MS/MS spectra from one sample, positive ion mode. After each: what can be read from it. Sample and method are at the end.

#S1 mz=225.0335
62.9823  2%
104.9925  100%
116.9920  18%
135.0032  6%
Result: Tentative formulas, best first: C7H14O4PS+, score 0.35. Retention time: 448 s.

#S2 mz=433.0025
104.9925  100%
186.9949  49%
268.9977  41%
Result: Probably not a sample metabolite as such: salt cluster ion, C10H15O10Na6+. Retention time: 450 s.

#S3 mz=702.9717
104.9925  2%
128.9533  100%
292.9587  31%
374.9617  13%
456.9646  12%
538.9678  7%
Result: Probably not a sample metabolite as such: salt cluster ion, C12H20N2O19Na9+. Retention time: 451 s.

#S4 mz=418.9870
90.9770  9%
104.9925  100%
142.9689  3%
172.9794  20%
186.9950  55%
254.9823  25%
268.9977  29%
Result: Tentative formulas, best first: C9H13N2O13P2+, score 0.11. Retention time: 451 s.

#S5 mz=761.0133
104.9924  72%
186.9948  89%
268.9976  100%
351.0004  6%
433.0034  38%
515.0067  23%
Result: Probably not a sample metabolite as such: salt cluster ion, C18H27O18Na10+. Retention time: 453 s.

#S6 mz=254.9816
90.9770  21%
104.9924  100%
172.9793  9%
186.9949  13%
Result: Probably not a sample metabolite as such: salt cluster ion, C5H7O6Na4+. Retention time: 454 s.

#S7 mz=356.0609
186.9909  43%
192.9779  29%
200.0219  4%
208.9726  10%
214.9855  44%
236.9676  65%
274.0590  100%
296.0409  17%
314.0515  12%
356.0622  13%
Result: Losses from the precursor: C2H2O to 314.0515, C2H4O2 to 296.0409. Tentative formulas, best first: C11H16N3NaO7P+, score 0.16. Retention time: 457 s.

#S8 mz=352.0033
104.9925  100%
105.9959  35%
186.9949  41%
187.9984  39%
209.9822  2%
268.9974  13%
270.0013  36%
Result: Tentative formulas, best first: C9H16NNaO6PS2+, score 0.08. Retention time: 459 s.

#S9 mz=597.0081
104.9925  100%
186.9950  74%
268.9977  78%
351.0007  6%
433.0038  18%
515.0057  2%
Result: Probably not a sample metabolite as such: salt cluster ion, C14H21O14Na8+. Retention time: 465 s.

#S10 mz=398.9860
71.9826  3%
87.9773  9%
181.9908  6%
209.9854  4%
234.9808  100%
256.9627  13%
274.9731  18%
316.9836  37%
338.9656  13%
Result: Likely inorganic or metal-containing ion. Retention time: 466 s.

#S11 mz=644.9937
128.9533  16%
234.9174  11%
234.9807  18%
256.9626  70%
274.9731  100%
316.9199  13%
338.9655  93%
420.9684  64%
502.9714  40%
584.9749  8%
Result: Likely inorganic or metal-containing ion. Retention time: 469 s.

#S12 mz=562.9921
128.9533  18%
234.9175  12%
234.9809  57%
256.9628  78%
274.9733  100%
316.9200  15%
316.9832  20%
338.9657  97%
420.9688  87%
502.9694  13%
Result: Likely inorganic or metal-containing ion. Retention time: 469 s.

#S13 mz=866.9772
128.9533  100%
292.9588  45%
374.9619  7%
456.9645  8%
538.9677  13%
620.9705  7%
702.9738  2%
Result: Probably not a sample metabolite as such: salt cluster ion, C16H26N2O23Na11+. Retention time: 473 s.

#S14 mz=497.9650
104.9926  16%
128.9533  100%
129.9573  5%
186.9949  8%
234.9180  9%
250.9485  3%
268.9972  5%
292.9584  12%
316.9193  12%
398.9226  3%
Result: Likely inorganic or metal-containing ion. Retention time: 482 s.

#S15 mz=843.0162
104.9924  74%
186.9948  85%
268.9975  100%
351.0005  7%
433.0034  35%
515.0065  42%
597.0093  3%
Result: Probably not a sample metabolite as such: salt cluster ion, C20H30O20Na11+. Retention time: 482 s.

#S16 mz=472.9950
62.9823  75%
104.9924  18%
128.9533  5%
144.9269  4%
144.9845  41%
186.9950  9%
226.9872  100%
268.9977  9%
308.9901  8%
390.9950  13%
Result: Likely inorganic or metal-containing ion. Retention time: 482 s.

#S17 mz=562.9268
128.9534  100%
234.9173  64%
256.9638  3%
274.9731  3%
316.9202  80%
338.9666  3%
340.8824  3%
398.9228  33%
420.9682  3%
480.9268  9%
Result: Likely inorganic or metal-containing ion. Retention time: 482 s.

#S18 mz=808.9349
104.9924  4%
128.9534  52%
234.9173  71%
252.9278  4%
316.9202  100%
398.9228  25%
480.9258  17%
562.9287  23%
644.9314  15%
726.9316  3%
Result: Probably not a sample metabolite as such: salt cluster ion, C16H27O20PNa7K2+. Retention time: 482 s.

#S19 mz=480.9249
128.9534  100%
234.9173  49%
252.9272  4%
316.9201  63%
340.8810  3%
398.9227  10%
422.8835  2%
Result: Likely inorganic or metal-containing ion. Retention time: 484 s.

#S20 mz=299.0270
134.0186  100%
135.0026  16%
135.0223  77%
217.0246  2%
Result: Tentative formulas, best first: C17H12ClOS+, score 0.08. Retention time: 494 s.

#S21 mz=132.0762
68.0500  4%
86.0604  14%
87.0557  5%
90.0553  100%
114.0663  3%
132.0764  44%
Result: Fragment formulas: 90.0553 C3H8NO2+, 87.0557 C3H7N2O+. Likely Creatine, CN(CC(=O)O)C(=N)N (C4H9N3O2, [M+H]+). Likely class: Carboxylic acids and derivatives. Retention time: 494 s.
Structure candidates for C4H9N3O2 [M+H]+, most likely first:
  Creatine, CN(CC(=O)O)C(=N)N 0.87
  not listed 0.13

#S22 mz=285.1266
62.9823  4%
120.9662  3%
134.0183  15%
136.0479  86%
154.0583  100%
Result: Likely Creatine, CN(CC(=O)O)C(=N)N (C4H9N3O2, [2M+Na]+). Likely class: Carboxylic acids and derivatives. Another ion of the same compound would help confirm this. Retention time: 497 s.

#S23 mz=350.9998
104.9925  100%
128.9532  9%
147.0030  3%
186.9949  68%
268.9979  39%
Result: Probably not a sample metabolite as such: salt cluster ion, C8H12O8Na5+. Retention time: 500 s.

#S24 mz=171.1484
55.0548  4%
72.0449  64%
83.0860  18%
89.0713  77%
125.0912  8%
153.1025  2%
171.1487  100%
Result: Main product ions: 89.0713 C3H9N2O+, 72.0449 C3H6NO+. Likely formula C9H18N2O ([M+H]+, ion C9H19N2O+). Retention time: 503 s.
Structure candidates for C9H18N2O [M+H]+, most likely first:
  3-Cyclohexyl-1,1-dimethylurea, CN(C)C(=O)NC1CCCCC1 0.28
  not listed 0.72

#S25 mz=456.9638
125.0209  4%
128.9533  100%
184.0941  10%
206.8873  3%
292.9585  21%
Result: Likely inorganic or metal-containing ion. Retention time: 504 s.

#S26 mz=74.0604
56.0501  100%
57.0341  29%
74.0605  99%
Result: Losses from the precursor: NH3 to 57.0341, H2O to 56.0501. Fragments: 57.0341 C3H5O+, 56.0501 C3H6N+. Best ion formula, uncertain: C3H8NO+. Retention time: 507 s.
Structure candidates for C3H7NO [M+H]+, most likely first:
  2-aminoprop-2-en-1-ol, C=C(N)CO 0.15
  N-Methylacetamide, CNC(C)=O 0.11
  Propanamide, CCC(N)=O 0.09
  3-aminoprop-2-en-1-ol, NC=CCO 0.08
  Aminoacetone, CC(=O)CN 0.07
  not listed 0.50

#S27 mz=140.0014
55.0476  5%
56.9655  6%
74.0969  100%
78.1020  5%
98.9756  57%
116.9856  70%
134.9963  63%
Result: Likely inorganic or metal-containing ion. A better scan would help confirm this. Retention time: 509 s.

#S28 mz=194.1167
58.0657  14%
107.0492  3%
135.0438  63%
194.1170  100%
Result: Losses from the precursor: C3H9N to 135.0438. Main product ions: 135.0438 C8H7O2+, 107.0492 C7H7O+, 58.0657 C3H8N+. Tentatively (4-carboxyphenyl)methyl-trimethylazanium, C[N+](C)(C)Cc1ccc(C(=O)O)cc1 (C11H16NO2, [M]+). Retention time: 509 s.
Structure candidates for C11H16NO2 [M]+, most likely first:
  (4-carboxyphenyl)methyl-trimethylazanium, C[N+](C)(C)Cc1ccc(C(=O)O)cc1 0.58
  (3-carboxyphenyl)methyl-trimethylazanium, C[N+](C)(C)Cc1cccc(C(=O)O)c1 0.06
  not listed 0.36

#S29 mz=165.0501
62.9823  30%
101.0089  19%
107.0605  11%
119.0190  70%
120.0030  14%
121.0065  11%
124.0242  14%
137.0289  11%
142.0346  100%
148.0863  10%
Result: Probably not a sample metabolite as such: magnesium adduct ion, MgC6H9N2O2+. Retention time: 510 s.

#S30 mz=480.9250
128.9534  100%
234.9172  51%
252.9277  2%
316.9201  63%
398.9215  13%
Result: Likely inorganic or metal-containing ion. Retention time: 510 s.

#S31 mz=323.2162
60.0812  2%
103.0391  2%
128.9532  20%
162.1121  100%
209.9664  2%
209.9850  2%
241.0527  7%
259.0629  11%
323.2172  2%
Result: The ion at 162.1121 would be the monomer if this is a proton-bound dimer. Small ions: 162.1121 C7H16NO3+. Tentative formulas, best first: C14H31N2O6+, score 0.35. Retention time: 512 s.

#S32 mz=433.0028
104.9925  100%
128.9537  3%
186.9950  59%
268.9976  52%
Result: Probably not a sample metabolite as such: salt cluster ion, C10H15O10Na6+. Retention time: 515 s.

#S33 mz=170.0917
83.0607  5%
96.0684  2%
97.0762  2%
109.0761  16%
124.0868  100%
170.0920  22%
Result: Losses from the precursor: CH2O2 to 124.0868. Main product ions: 124.0868 C6H10N3+, 109.0761 C6H9N2+, 83.0607 C4H7N2+. Likely 1-Methyl-L-histidine, Cn1cnc(CC(N)C(=O)O)c1 or a close isomer (C7H11N3O2, [M+H]+). Likely class: Carboxylic acids and derivatives. Retention time: 520 s.
Structure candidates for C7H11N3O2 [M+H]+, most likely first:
  1-Methyl-L-histidine, Cn1cnc(CC(N)C(=O)O)c1 0.43
  3-methylhistidine, Cn1cncc1CC(N)C(=O)O 0.04
  not listed 0.53

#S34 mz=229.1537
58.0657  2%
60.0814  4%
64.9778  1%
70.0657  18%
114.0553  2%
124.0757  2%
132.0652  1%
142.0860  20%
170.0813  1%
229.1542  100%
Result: [M]+ of C11H21N2O3; a weak lead is Tmap, CC(C(=O)N1CCCC1C(=O)[O-])[N+](C)(C)C or something close to it. Likely class: Carboxylic acids and derivatives. Retention time: 520 s.
Structure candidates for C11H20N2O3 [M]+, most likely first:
  Tmap, CC(C(=O)N1CCCC1C(=O)[O-])[N+](C)(C)C 0.44
  not listed 0.56

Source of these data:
Sample origin: Homo sapiens
Mass spectrometer: Q-Exactive HF
This injection: treatment: before mindfulness training (control); time: before training
Data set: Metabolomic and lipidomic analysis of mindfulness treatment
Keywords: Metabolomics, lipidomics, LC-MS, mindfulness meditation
